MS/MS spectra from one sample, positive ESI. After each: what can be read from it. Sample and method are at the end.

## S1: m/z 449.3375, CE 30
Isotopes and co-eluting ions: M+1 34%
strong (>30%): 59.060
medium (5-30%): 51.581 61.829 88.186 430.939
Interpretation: Tentative composition C26H45N2O4+. This scan alone may not settle the call. tR 22.0 min.
Peak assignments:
  59.060 = C2H7N2+

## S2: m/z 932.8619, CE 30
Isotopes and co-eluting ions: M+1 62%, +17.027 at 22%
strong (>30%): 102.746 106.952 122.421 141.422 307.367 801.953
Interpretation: Tentative composition C59H114NO6+. This scan alone may not settle the call. Some main peaks are unassigned, so the spectrum may be mixed. tR 22.0 min.

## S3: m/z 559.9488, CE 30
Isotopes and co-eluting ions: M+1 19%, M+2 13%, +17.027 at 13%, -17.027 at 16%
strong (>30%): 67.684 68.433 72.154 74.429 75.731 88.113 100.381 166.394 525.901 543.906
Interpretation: Likely inorganic or metal-containing ion. This scan alone may not settle the call. tR 22.0 min.

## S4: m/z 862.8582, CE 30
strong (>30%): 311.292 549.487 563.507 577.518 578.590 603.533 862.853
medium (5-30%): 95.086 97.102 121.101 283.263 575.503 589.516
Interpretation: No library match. No confident formula. By mass alone: 121.101 C9H13+, 95.086 C7H11+. The spectrum may be mixed. tR 22.0 min.

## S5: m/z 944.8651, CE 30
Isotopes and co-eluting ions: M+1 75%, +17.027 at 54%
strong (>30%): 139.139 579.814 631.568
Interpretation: Composition C60H114NO6+; not identified further. This scan alone may not settle the call. tR 22.0 min.

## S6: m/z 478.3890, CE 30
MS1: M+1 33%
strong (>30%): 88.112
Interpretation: Composition C29H52NO4+; not identified further. Likely class: Steroids and steroid derivatives. tR 22.0 min.
Peak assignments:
  88.112 = C5H14N+

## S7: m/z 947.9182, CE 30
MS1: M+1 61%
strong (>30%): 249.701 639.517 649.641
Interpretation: Tentative composition C61H120NO5+. What was isolated is the M+1 isotope of that ion. tR 22.0 min.

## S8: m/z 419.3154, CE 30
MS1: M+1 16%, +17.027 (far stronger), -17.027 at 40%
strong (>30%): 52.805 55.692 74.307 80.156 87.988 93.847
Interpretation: Composition C26H43O4+; not identified further. This scan alone may not settle the call. Some main peaks are unassigned, so the spectrum may be mixed. tR 22.0 min.

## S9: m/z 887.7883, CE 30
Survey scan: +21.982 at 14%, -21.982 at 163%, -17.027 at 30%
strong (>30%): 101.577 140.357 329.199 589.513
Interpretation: Composition C56H104NO6+; not identified further. What was isolated is the M+1 isotope of that ion. tR 22.0 min.

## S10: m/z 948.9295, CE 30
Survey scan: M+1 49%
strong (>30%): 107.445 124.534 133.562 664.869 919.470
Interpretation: Tentative composition C61H122NO5+. This scan alone may not settle the call. Some main peaks are unassigned, so the spectrum may be mixed. tR 22.0 min.

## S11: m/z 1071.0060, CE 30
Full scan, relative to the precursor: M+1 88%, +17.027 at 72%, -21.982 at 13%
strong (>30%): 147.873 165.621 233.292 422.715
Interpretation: Tentative composition C69H132NO6+. This scan alone may not settle the call. Some main peaks are unassigned, so the spectrum may be mixed. tR 22.0 min.

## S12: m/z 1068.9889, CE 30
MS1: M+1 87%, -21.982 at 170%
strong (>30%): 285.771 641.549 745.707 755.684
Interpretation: Tentative composition C69H130NO6+. tR 22.0 min.
Peak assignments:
  745.707 = C49H93O4+
  641.549 = C42H73O4+

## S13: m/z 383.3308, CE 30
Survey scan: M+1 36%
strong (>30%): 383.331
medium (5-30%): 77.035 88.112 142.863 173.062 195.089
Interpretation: Tentative composition C27H43O+. This scan alone may not settle the call. tR 22.0 min.

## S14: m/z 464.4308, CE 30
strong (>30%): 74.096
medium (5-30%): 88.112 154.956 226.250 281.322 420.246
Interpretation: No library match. No confident formula. By mass alone: 88.112 C5H14N+, 74.096 C4H12N+. The spectrum may be mixed. tR 22.0 min.

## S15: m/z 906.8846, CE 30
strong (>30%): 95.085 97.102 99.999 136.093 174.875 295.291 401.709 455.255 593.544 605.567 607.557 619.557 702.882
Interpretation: Tentative composition C58H116NO5+. This scan alone may not settle the call. Some main peaks are unassigned, so the spectrum may be mixed. The spectrum may be mixed. tR 22.0 min.

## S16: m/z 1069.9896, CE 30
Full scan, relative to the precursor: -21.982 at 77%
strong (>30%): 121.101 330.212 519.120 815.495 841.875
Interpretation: Composition C69H130NO6+; not identified further. What was isolated is the M+1 isotope of that ion. tR 22.0 min.

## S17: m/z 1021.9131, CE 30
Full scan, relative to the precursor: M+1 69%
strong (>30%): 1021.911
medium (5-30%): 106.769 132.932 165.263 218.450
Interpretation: Composition C65H122NaO6+; not identified further. Another ion of the same compound would help confirm this. tR 22.0 min.

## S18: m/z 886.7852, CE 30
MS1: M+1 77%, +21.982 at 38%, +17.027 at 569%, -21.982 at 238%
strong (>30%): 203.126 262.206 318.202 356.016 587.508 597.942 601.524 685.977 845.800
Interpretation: Tentative composition C56H104NO6+. tR 22.0 min.

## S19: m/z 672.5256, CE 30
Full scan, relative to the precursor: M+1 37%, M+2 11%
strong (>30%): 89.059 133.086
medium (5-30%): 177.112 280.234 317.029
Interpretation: Ion C34H74NO11+, likely [M+NH4]+ of C34H70O11; structure open. tR 22.0 min.
Peak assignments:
  177.112 = C8H17O4+
  133.086 = C6H13O3+
  89.059 = C4H9O2+
Structure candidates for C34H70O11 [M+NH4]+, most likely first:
  CCCCCCCCCCCCCCOCCOCCOCCOCCOCCOCCOCCOCCOCCOCCO, p=0.18
  CCCCCCCCOCCOCCOCCOCCOCCOCCOCCOCCOCCOCCOCCCCCC, p=0.05
  CCCCCCCOCCOCCOCCOCCOCCOCCOCCOCCOCCOCCOCCCCCCC, p=0.04
  not listed, p=0.73

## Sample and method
Organism: Caenorhabditis elegans
Instrument: Thermo Orbitrap ID-X Tribrid
Method: positive mode lipidomics, C18
Medium: NGM plates with OP50, 51 mM NaCl
Material: whole worms (day 1 adults)
Genotype: wild type
Time: day 1 adult
Sample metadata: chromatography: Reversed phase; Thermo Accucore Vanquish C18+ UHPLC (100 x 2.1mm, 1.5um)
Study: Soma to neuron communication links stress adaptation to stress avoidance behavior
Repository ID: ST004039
